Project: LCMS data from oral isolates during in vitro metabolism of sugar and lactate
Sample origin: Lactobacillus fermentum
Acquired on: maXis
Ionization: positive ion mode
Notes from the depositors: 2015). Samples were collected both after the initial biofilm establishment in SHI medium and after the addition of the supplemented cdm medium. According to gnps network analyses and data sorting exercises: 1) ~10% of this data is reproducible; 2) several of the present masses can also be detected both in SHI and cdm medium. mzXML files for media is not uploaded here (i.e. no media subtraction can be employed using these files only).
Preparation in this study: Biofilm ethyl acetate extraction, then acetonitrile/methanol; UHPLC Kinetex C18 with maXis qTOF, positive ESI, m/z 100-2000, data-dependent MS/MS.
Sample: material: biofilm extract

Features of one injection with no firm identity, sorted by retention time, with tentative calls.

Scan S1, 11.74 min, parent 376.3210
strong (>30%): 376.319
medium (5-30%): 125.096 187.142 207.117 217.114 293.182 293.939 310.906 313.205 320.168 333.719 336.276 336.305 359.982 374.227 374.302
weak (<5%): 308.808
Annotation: Tentative composition C24H42NO2+. A better scan would help confirm this.

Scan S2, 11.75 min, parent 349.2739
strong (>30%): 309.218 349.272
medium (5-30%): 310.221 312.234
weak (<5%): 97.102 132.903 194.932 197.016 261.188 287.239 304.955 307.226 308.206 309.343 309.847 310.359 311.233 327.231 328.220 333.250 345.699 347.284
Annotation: Tentative composition C22H37O3+. Another ion of the same compound would help confirm this.

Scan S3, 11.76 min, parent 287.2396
strong (>30%): 135.081 [C9H11O+] 287.235 [C20H31O+ precursor]
medium (5-30%): 105.068 107.086 [C8H11+] 109.103 115.054 [C9H7+] 116.057 118.071 119.085 [C9H11+] 121.066 [C8H9O+] 123.114 133.100 [C10H13+] 136.082 137.086 142.075 143.092 147.118 [C11H15+] 149.097 [C10H13O+] 174.899 177.120 179.141 [C12H19O+] 187.148 [C14H19+] 189.167 195.118 199.150 205.999 207.020 220.940 243.180 243.217 259.249 269.229 271.208 277.000 285.249 285.296
Annotation: Tentative composition C20H31O+.

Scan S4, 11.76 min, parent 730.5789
strong (>30%): 184.074 589.552 [C39H73O3+] 590.558 [C35H77NO3P+]
medium (5-30%): 125.152 151.144 175.144 190.929 265.276 272.255 [C16H34NO2+] 285.178 302.195 310.308 [C20H40NO+] 354.861 360.186 383.972 392.284 433.188 466.308 485.179 514.321 521.268 524.654 591.570 [C39H75O3+] 601.193 616.197 641.433 665.177 669.413 669.501 671.408 674.169 681.761 682.249 687.990 728.358 730.572
Annotation: Tentative composition C41H81NO7P+.

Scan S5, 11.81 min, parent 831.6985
strong (>30%): 184.073 [C5H15NO4P+]
medium (5-30%): 98.984 [H4O4P+] 185.075 226.953 261.214 [C13H29N2O3+] 270.986 275.175 308.913 317.301 [C19H41O3+] 339.291 351.212 403.183 411.134 424.903 466.878 540.143 559.532 567.743 574.287 629.809 643.997 649.605 653.603 685.795 688.711 690.650 [C41H89NO4P+] 703.576 704.738 722.730 722.869 781.011 791.704 827.684 828.549 829.678 831.696 [C47H96N2O7P+ precursor]
Annotation: Tentatively the lipid SM 42:1;O3 (C47H95N2O7P, [M+H]+).

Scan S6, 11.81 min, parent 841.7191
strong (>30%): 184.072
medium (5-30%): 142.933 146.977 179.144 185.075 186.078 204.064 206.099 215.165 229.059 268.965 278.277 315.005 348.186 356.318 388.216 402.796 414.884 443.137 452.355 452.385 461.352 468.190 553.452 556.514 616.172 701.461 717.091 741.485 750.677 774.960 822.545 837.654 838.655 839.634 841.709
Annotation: Tentatively the lipid SM 44:2;O2 (C49H97N2O6P, [M+H]+).

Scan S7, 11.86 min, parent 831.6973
strong (>30%): 184.073 [C5H15NO4P+] 831.694 [C47H96N2O7P+ precursor]
medium (5-30%): 146.987 185.074 186.078 252.276 284.329 [C19H42N+] 288.854 325.213 351.974 369.347 375.295 462.353 477.364 481.325 [C24H50O7P+] 522.905 528.925 648.469 650.593 689.645 789.896 817.263 827.696 828.154 829.685
weak (<5%): 244.971 315.001 357.126 379.292 425.347 502.859 630.818 639.983 652.612 661.810 687.615
Annotation: Tentatively the lipid SM 42:1;O3 (C47H95N2O7P, [M+H]+).

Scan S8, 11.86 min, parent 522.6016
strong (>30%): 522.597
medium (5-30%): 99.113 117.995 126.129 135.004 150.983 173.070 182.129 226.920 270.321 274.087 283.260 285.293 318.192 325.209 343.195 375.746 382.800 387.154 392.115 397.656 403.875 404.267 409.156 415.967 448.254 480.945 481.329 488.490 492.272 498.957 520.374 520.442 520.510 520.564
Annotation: Tentative composition C36H76N+. A better scan would help confirm this.

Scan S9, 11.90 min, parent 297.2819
strong (>30%): 247.241 [C18H31+ (CH6O2 lost)] 265.253 [C18H33O+ (CH4O lost)] 297.278 [C19H37O2+ precursor]
medium (5-30%): 95.086 [C7H11+] 107.085 [C8H11+] 109.102 [C8H13+] 111.079 [C7H11O+] 111.118 [C8H15+] 121.101 [C9H13+] 125.096 [C8H13O+] 125.132 [C9H17+] 135.117 [C10H15+] 137.133 [C10H17+] 139.112 [C9H15O+] 149.133 [C11H17+] 151.148 [C11H19+] 153.125 [C10H17O+] 157.121 [C9H17O2+] 163.147 [C12H19+] 167.143 [C11H19O+] 177.164 181.159 [C12H21O+] 185.153 [C11H21O2+] 191.180 195.175 [C13H23O+] 199.168 [C12H23O2+ (C7H14 lost)] 209.190 [C14H25O+ (C5H12O lost)] 223.204 [C15H27O+ (C4H10O lost)] 241.217 [C15H29O2+ (C4H8 lost)] 248.246 266.256
weak (<5%): 123.117 [C9H15+] 165.163 [C12H21+] 205.193 213.184 [C13H25O2+ (C6H12 lost)] 223.243 [C16H31+ (C3H6O2 lost)]
Annotation: Ion C19H37O2+, likely [M+H]+ of C19H36O2; structure open. Likely class: Fatty Acyls.

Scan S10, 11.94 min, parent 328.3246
strong (>30%): 328.321 [C20H42NO2+ precursor]
medium (5-30%): 310.309 [C20H40NO+ (H2O lost)] 311.296 [C20H39O2+ (NH3 lost)]
weak (<5%): 95.090 97.103 109.100 [C8H13+] 111.119 114.131 124.117 129.978 142.167 151.144 177.117 202.858 207.212 219.112 239.227 239.276 243.112 249.257 [C18H33+ (C2H9NO2 lost)] 257.078 267.268 [C18H35O+ (C2H7NO lost)] 268.269 270.118 287.306 296.339 310.917 312.300 313.300 326.272
Annotation: Likely NAE 18:0, CCCCCCCCCCCCCCCCCC(=O)NCCO or a close isomer (C20H41NO2, [M+H]+).
Ranked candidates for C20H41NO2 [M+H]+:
- NAE 18:0, CCCCCCCCCCCCCCCCCC(=O)NCCO, p=30%
- something else, p=70%

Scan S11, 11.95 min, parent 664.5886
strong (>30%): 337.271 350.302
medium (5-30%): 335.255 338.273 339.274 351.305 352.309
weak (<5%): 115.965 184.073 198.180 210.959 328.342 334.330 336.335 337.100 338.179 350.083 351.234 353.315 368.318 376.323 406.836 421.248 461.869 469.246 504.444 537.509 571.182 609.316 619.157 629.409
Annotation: Tentative composition C39H79NNaO5+.

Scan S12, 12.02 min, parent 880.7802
strong (>30%): 350.303 [C22H40NO2+] 351.300 [C26H39+] 553.460 [C37H61O3+] 555.466
medium (5-30%): 107.089 158.967 177.109 186.115 243.944 300.168 341.659 369.924 425.219 432.887 469.272 497.424 [C30H57O5+] 515.771 521.395 553.578 554.464 554.787 556.312 557.373 591.469 602.336 604.301 604.526 [C38H70NO4+] 661.544 673.364 683.597 [C45H79O4+] 712.855 718.867 781.895 825.658 864.891 877.568
Annotation: Tentative composition C57H102NO5+.

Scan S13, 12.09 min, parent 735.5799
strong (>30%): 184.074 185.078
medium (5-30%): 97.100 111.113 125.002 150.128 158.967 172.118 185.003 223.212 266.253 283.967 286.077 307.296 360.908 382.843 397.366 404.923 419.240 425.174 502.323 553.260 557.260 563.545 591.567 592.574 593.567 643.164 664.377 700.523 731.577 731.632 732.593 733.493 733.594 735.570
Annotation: Fragments with one fitting formula: 150.128 C10H16N+, 97.100 C7H13+. Formula: undetermined. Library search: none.

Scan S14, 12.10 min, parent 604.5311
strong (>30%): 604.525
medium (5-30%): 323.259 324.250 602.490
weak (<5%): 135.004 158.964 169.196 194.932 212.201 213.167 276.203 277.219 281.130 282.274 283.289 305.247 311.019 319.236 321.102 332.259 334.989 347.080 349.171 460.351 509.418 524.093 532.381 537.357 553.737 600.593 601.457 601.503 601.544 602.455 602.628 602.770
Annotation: The ion is C36H71NNaO4+. Another ion of the same compound would help confirm this.

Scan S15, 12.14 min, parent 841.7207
strong (>30%): 184.074
medium (5-30%): 109.100 [C8H13+] 125.003 135.001 136.004 146.982 185.071 186.070 226.950 241.993 282.282 311.142 335.241 361.873 369.346 [C22H45N2O2+] 373.200 374.231 385.218 439.291 445.305 479.318 [C23H48N2O6P+] 485.960 543.696 553.251 553.471 554.259 561.562 [C38H73O2+] 577.252 660.582 701.571 775.564 781.150 806.601 808.099 839.681 841.720 [C49H98N2O6P+ precursor]
Annotation: Probably SM 44:2;O2, C49H97N2O6P, as [M+H]+.

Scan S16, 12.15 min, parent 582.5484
strong (>30%): 282.278 [C18H36NO+] 564.530 [C36H70NO3+ (H2O lost)]
medium (5-30%): 153.996 200.955 206.094 214.136 283.281 284.290 286.272 [C17H36NO2+] 295.107 300.287 [C18H38NO2+] 301.296 310.293 311.163 312.322 [C20H42NO+] 339.291 [C21H39O3+] 380.949 381.108 388.157 397.227 434.848 450.866 453.206 484.163 520.950 522.346 542.319 550.451 555.402 562.412 565.195 565.465 565.543 565.579 566.541 567.872
Annotation: Probably Cer 36:1;O3, C36H71NO4, as [M+H]+.
